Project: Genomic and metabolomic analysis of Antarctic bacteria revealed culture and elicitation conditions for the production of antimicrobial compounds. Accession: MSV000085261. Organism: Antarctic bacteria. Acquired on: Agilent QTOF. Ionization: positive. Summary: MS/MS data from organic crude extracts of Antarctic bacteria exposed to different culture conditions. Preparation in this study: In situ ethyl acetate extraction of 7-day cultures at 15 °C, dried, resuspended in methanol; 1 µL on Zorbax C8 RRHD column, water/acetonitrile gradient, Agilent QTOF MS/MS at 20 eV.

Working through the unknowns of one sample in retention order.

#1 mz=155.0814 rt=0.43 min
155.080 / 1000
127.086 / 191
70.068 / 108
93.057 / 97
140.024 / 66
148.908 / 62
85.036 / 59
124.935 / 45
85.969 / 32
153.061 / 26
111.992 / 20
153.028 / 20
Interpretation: Ion formula probably C7H11N2O2+.

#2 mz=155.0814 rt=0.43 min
70.065 / 1000 "C4H8N+"
82.064 / 498 "C5H8N+"
58.067 / 317
127.085 / 288 "C6H11N2O+"
155.078 / 262
99.089 / 248
111.083 / 196
86.060 / 182 "C4H8NO+"
98.057 / 169
85.039 / 110 "C3H5N2O+"
68.051 / 108
112.072 / 81
100.062 / 79
52.940 / 72
83.069 / 53
95.087 / 51
121.086 / 47
136.991 / 42
130.921 / 42
Interpretation: The ion is C7H11N2O2+. This scan alone may not settle the call. (p = 0.98).
Possible structures for C7H10N2O2 [M+H]+ (probability): 0.24 Cyclo-prolylglycine, O=C1NCC(=O)N2CCCC12; 0.04 3-prop-2-enylpiperazine-2,5-dione, C=CCC1NC(=O)CNC1=O; 0.03 3-propan-2-ylidenepiperazine-2,5-dione, CC(C)=C1NC(=O)CNC1=O; 0.69 none of these

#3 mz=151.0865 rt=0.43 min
151.085 / 1000 "precursor"
109.038 / 396 "C5H5N2O+"
83.059 / 164 "C4H7N2+"
123.089 / 146
69.033 / 123 "C4H5O+"
70.066 / 121 "C4H8N+"
125.107 / 90
54.031 / 81
96.066 / 76
110.061 / 68 "C6H8NO+"
55.051 / 60
99.087 / 54
96.936 / 52
68.049 / 48 "C4H6N+"
56.047 / 45
124.095 / 42
70.035 / 37
55.034 / 36
72.935 / 36
135.088 / 34
81.031 / 30
79.050 / 29
Interpretation: Ion formula probably C8H11N2O+. (p = 0.83).
Possible structures for C8H10N2O [M+H]+ (probability): 0.14 3-methyl-6,7-dihydro-5H-imidazo[1,2-a]pyridin-8-one, Cc1cnc2n1CCCC2=O; 0.05 1-methyl-6,7-dihydro-5H-imidazo[1,5-a]pyridin-8-one, Cc1ncn2c1C(=O)CCC2; 0.81 none of these
